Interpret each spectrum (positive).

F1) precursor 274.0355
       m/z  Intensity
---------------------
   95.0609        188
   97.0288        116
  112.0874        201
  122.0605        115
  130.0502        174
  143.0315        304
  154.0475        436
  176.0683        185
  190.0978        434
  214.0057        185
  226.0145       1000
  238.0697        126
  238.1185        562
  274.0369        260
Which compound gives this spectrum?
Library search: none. No confident formula. Small ions: 95.0609 C5H7N2+. Retention 22 s.

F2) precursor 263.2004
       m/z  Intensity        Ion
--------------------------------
   79.0548        396    C6H7+
   81.0706        431    C6H9+
   93.0704        806    C7H9+
   95.0860        398   C7H11+
  105.0704        568    C8H9+
  107.0860        498   C8H11+
  119.0858        622   C9H11+
  121.1014        457   C9H13+
  133.1014        709  C10H13+
  147.1169        624  C11H15+
  161.0961        383 C11H13O+
  161.1325        375  C12H17+
  175.1119        339 C12H15O+ (loss of C5H12O)
  263.2008       1000 C17H27O2+ (precursor)
Which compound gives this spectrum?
A weak lead: FA 17:3;O, C17H28O3, [M+H-H2O]+. Retention 348 s.

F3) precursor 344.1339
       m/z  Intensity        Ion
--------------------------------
   97.0289        115  C5H5O2+
  119.0496        151   C8H7O+
  123.0446        133  C7H7O2+
  127.0393        129  C6H7O3+
  136.0757        321 C8H10NO+
  144.0658         99 C6H10NO3+
  147.0441        120  C9H7O2+
  148.0757        335 C9H10NO+
  165.0547        453  C9H9O3+
  182.0814        311 C9H12NO3+
  194.0817        162 C10H12NO3+
  280.1180        508 C14H18NO5+ (loss of CH2O2 + H2O)
  308.1128        790 C15H18NO6+ (loss of 2 H2O)
  326.1234       1000 C15H20NO7+ (loss of H2O)
What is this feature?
[M+H]+ of C15H21NO8; probably N-Fructosyl tyrosine, O=C(O)C(Cc1ccc(O)cc1)NCC1(O)OC(CO)C(O)C1O or a near isomer. Retention 28 s.
Candidates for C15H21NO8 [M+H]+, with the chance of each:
  N-(1-deoxy-fructopyranos-1-yl)-tyrosine betaine, O=C(O)C(Cc1ccc(O)cc1)NCC1(O)OCC(O)C(O)C1O, p=18%
  N-Fructosyl tyrosine, O=C(O)C(Cc1ccc(O)cc1)NCC1(O)OC(CO)C(O)C1O, p=17%
  O=C(O)C(Cc1ccc(O)cc1)NCC(=O)C(O)C(O)C(O)CO, p=3%
  something else, p=62%

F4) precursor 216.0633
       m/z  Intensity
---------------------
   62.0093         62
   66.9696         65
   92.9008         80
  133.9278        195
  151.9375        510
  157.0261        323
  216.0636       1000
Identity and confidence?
Composition C10H11NNaO3+; not identified further. Another ion of the same compound would help confirm this. Retention 123 s.

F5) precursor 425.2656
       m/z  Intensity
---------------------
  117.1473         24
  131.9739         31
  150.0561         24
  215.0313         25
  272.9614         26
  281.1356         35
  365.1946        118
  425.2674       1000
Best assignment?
Composition C25H38NaO4+; not identified further. Another ion of the same compound would help confirm this. Retention 439 s.

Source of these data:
Organism: Mus musculus
Mass spectrometer: Q Exactive
Run details: extract: 80% methanol; material: blood serum; method: C18 RP UHPLC, Q Exactive, positive mode; treatment: LCMV infection (lymphocytic choriomeningitis virus)
Title: Lab Serum Samples 11122019
Tags: Mouse, serum
